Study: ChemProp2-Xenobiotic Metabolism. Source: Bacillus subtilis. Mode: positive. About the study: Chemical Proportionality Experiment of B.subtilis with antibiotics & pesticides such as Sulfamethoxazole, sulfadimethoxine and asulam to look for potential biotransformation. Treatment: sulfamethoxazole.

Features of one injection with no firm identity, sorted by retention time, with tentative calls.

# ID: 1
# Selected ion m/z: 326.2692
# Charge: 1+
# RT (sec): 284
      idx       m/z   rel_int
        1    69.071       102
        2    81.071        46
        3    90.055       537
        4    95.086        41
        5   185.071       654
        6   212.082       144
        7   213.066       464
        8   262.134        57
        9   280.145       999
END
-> Ion formula probably C19H36NO3+. Some main peaks are unassigned, so the spectrum may be mixed.

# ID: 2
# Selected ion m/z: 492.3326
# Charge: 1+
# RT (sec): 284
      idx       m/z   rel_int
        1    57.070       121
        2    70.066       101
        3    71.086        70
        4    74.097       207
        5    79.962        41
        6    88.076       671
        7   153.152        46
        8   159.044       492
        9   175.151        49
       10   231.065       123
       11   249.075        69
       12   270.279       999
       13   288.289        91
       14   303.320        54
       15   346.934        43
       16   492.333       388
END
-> By mass alone: 88.076 C4H10NO+, 71.086 C5H11+, 70.066 C4H8N+, 57.070 C4H9+.

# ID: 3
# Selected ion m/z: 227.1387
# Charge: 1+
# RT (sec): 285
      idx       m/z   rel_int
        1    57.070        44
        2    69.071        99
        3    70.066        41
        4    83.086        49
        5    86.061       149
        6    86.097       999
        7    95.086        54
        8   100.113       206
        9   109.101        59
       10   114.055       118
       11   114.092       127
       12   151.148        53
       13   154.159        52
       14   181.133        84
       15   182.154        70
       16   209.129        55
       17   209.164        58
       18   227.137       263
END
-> C11H19N2O3+; most likely C11H18N2O3 as [M+H]+. No structure assigned. Confidence 0.80.
Peak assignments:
  57.070 C4H9+
  69.071 C5H9+
  70.066 C4H8N+
  83.086 C6H11+
  86.061 C4H8NO+
  86.097 C5H12N+
  95.086 C7H11+
  100.113 C6H14N+
  109.101 C8H13+
  114.055 C5H8NO2+
  114.092 C6H12NO+
  181.133 C10H17N2O+
  209.129 C11H17N2O2+
  227.137 precursor
Possible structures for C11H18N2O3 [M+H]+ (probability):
  15% cyclo(L-Leu-L-4-Hyp), CC(C)CC1NC(=O)C2CC(O)CN2C1=O
  11% CC(C)CC1NC(=O)C2C(O)CCN2C1=O
  6% CCC(C)C1NC(=O)C2CC(O)CN2C1=O
  4% CCC(C)C1NC(=O)C2C(O)CCN2C1=O
  3% CC(C)CC1N=C(O)C2CCC(O)N2C1=O
  61% not listed

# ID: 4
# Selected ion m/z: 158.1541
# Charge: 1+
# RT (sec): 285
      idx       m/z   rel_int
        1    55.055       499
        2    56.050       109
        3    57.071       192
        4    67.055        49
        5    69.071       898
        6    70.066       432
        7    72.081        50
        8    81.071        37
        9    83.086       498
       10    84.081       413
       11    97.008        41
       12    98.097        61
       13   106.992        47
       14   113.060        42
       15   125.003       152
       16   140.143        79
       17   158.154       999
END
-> C9H20NO+; most likely C9H19NO as [M+H]+. No structure assigned. Confidence 0.76.
Peak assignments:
  55.055 C4H7+
  56.050 C3H6N+
  57.071 C4H9+
  67.055 C5H7+
  69.071 C5H9+
  70.066 C4H8N+
  72.081 C4H10N+
  81.071 C6H9+
  83.086 C6H11+
  84.081 C5H10N+
  98.097 C6H12N+
  140.143 C9H18N+
  158.154 precursor

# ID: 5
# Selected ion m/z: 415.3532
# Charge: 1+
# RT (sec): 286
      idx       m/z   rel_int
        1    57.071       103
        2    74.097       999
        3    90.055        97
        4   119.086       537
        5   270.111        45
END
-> Ion formula probably C23H47N2O4+. This ion alone may not settle the call. Confidence 0.76.
Peak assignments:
  57.071 C4H9+
  74.097 C4H12N+
  90.055 C3H8NO2+
  119.086 C9H11+

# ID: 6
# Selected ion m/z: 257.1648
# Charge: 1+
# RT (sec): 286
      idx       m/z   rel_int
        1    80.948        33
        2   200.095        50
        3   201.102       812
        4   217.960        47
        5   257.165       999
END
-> C16H21N2O+; most likely C16H20N2O as [M+H]+. No structure assigned. Confidence 0.85.
Peak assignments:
  201.102 C12H13N2O+
  257.165 precursor

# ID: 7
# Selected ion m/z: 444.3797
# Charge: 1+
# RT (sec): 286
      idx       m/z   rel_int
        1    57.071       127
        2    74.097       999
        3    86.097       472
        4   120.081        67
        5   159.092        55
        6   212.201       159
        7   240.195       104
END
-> Formula candidates: C24H50N3O4+ (67% of fragment height). By mass alone: 159.092 C10H11N2+, 120.081 C8H10N+, 86.097 C5H12N+, 74.097 C4H12N+. Often a marker: 86.097 (leucine or isoleucine immonium); isomers are possible.

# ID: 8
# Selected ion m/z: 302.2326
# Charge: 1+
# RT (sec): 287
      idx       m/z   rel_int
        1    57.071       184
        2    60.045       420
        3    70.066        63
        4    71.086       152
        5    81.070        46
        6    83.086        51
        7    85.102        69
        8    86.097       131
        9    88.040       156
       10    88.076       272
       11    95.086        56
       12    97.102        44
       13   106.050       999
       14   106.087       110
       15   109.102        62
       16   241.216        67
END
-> Tentatively Ser-C13:0, CCCCCCCCCCCCC(=O)NC(CO)C(=O)O or a related isomer (C16H31NO4, [M+H]+). The candidate was generated in silico. Class: Carboxylic acids and derivatives. Confidence 0.77.
Peak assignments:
  57.071 C4H9+
  60.045 C2H6NO+
  70.066 C4H8N+
  71.086 C5H11+
  81.070 C6H9+
  83.086 C6H11+
  85.102 C6H13+
  86.097 C5H12N+
  88.040 C3H6NO2+
  88.076 C4H10NO+
  95.086 C7H11+
  97.102 C7H13+
  106.050 C3H8NO3+
  106.087 C4H12NO2+
  109.102 C8H13+
  241.216 C15H29O2+
Possible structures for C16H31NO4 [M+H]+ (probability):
  77% Ser-C13:0, CCCCCCCCCCCCC(=O)NC(CO)C(=O)O (in silico)
  23% not listed

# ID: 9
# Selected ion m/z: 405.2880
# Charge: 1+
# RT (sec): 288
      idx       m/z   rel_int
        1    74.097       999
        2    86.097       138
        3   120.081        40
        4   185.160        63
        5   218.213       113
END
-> Formula candidates: C20H42N2O4P+ (43% of fragment height). By mass alone: 86.097 C5H12N+, 74.097 C4H12N+.

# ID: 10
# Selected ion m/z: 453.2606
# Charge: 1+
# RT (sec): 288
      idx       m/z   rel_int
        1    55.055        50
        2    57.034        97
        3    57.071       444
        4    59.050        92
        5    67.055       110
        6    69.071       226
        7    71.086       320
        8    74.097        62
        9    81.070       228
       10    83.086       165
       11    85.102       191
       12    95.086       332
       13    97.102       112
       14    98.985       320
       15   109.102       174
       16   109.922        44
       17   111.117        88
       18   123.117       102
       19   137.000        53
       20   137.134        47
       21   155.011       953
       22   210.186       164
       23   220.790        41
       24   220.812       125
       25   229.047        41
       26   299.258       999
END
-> Ion formula probably C21H42O8P+. Confidence 0.70.
Peak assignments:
  55.055 C4H7+
  57.034 C3H5O+
  57.071 C4H9+
  59.050 C3H7O+
  67.055 C5H7+
  69.071 C5H9+
  71.086 C5H11+
  81.070 C6H9+
  83.086 C6H11+
  85.102 C6H13+
  95.086 C7H11+
  97.102 C7H13+
  98.985 H4O4P+
  109.102 C8H13+
  111.117 C8H15+
  123.117 C9H15+
  137.000 C3H6O4P+
  137.134 C10H17+
  155.011 C3H8O5P+
  229.047 C6H14O7P+
  299.258 C18H35O3+

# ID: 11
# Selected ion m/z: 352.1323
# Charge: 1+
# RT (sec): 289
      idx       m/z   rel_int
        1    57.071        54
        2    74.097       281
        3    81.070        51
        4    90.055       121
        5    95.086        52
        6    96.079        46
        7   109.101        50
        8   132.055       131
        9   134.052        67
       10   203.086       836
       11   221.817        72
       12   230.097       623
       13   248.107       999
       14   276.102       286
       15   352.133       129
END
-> Formula candidates: C16H22N3O4S+ (71% of fragment height). By mass alone: 109.101 C8H13+, 95.086 C7H11+, 90.055 C3H8NO2+, 81.070 C6H9+, 74.097 C4H12N+.

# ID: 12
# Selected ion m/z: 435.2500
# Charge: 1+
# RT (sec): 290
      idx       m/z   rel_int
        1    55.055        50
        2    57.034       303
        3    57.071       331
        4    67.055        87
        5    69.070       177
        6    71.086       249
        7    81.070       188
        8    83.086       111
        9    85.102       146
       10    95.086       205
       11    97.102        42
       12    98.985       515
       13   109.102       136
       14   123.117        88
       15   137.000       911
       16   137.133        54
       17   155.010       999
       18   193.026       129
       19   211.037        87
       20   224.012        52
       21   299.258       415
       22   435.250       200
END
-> Tentatively the lipid LPG 15:0 (C21H43O9P, [M+H-2H2O]+). Confidence 0.64.
Peak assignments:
  55.055 C4H7+
  57.034 C3H5O+
  57.071 C4H9+
  67.055 C5H7+
  69.070 C5H9+
  71.086 C5H11+
  81.070 C6H9+
  83.086 C6H11+
  85.102 C6H13+
  95.086 C7H11+
  97.102 C7H13+
  98.985 H4O4P+
  109.102 C8H13+
  123.117 C9H15+
  137.000 C3H6O4P+
  137.133 C10H17+
  155.010 C3H8O5P+
  193.026 C6H10O5P+
  211.037 C6H12O6P+
  299.258 C18H35O3+
  435.250 precursor

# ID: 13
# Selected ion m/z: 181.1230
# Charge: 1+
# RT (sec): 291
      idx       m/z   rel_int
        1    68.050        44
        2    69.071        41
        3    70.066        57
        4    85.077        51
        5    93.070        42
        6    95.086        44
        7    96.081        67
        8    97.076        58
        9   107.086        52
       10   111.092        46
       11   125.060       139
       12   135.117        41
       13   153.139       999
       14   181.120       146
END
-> C11H17O2+; most likely C11H16O2 as [M+H]+. No structure assigned. Some main peaks are unassigned, so the spectrum may be mixed.

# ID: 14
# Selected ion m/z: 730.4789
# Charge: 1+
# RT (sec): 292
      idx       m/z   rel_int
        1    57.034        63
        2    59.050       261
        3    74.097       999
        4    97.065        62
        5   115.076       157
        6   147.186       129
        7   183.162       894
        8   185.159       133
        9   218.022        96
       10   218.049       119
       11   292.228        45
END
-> By mass alone: 97.065 C6H9O+, 74.097 C4H12N+.

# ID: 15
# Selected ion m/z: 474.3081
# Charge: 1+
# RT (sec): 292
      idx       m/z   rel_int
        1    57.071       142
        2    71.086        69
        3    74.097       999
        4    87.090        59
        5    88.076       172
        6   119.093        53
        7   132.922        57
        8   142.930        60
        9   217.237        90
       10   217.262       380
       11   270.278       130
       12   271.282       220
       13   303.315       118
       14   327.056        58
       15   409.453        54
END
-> By mass alone: 88.076 C4H10NO+, 71.086 C5H11+.
